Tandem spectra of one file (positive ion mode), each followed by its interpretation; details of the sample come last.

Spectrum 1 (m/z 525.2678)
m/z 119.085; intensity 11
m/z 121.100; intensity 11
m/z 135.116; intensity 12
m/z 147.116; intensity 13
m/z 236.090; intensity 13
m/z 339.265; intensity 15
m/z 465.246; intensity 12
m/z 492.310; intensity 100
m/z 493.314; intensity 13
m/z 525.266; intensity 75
Tentative composition C25H42NaO10+. A better scan would help confirm this. tR 3.9 min.

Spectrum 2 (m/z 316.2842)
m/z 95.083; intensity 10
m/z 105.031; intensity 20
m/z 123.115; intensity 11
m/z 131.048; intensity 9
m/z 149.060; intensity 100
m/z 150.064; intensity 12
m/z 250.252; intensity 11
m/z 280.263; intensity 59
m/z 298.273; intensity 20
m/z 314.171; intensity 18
The ion is C18H38NO3+. A better scan would help confirm this. tR 4.0 min.

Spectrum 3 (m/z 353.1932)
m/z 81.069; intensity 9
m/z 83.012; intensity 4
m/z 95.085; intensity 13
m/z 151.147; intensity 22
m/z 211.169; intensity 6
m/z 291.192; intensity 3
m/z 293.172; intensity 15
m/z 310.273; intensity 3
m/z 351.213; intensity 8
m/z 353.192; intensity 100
Tentative composition C17H30NaO6+. A better scan would help confirm this. tR 4.0 min.
Peak formulas, by exact mass: 81.069 C6H9+; 83.012 C4H3O2+; 95.085 C7H11+; 151.147 C11H19+; 291.192 C16H28NaO3+; 353.192 C17H30NaO6+ precursor

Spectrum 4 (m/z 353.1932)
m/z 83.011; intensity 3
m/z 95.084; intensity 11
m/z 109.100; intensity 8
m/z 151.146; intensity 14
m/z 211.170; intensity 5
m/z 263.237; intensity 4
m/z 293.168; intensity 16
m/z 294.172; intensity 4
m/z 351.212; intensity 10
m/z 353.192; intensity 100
Tentative composition C17H30NaO6+. A better scan would help confirm this. tR 4.0 min.

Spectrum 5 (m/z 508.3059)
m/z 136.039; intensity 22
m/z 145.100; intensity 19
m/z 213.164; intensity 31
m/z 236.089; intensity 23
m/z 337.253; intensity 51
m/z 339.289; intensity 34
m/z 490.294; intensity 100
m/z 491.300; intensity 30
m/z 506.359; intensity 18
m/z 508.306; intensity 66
Precursor loses H2O to 490.294. Fragments with one fitting formula: 145.100 C11H13+. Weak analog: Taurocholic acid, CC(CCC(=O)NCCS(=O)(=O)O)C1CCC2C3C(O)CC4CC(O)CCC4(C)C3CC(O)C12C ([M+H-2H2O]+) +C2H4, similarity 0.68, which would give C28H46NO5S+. tR 4.0 min.

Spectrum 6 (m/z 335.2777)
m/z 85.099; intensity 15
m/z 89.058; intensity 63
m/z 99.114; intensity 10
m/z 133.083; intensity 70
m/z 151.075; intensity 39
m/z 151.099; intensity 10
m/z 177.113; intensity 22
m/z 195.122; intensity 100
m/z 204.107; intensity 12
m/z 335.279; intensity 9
The ion is C18H39O5+. A better scan would help confirm this. tR 4.1 min.

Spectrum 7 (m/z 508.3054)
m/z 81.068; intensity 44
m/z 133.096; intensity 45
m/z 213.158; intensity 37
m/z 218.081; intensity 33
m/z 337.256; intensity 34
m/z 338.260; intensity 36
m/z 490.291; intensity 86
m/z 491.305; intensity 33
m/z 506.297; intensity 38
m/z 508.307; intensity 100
Precursor loses H2O to 490.291. Fragments with one fitting formula: 133.096 C5H13N2O2+. tR 4.1 min.

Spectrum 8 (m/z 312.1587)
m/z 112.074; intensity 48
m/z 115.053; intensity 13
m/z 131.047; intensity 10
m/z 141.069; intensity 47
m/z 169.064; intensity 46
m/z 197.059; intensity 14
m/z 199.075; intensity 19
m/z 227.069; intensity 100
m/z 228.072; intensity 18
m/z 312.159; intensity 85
[M+H]+ of C19H21NO3, probably Piperettine, O=C(C=CC=CC=Cc1ccc2c(c1)OCO2)N1CCCCC1. Class: Benzodioxoles. tR 4.1 min.
Ranked candidates for C19H21NO3 [M+H]+: Piperettine, O=C(C=CC=CC=Cc1ccc2c(c1)OCO2)N1CCCCC1: 0.71; none of these: 0.29
Peak formulas, by exact mass: 112.074 C6H10NO+ (piece *C(=O)N1CCCCC1); 115.053 C9H7+; 131.047 C9H7O+; 141.069 C11H9+; 169.064 C12H9O+; 197.059 C13H9O2+; 199.075 C13H11O2+ (piece *C=CC=CC=Cc1ccc2c(c1)OCO2); 227.069 C14H11O3+ (piece *C(=O)C=CC=CC=Cc1ccc2c(c1)OCO2); 312.159 C19H22NO3+ precursor

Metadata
Sample origin: Homo sapiens
Mass spectrometer: maXis
This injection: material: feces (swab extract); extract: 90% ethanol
Dataset: AMG 500 09202016
Keywords: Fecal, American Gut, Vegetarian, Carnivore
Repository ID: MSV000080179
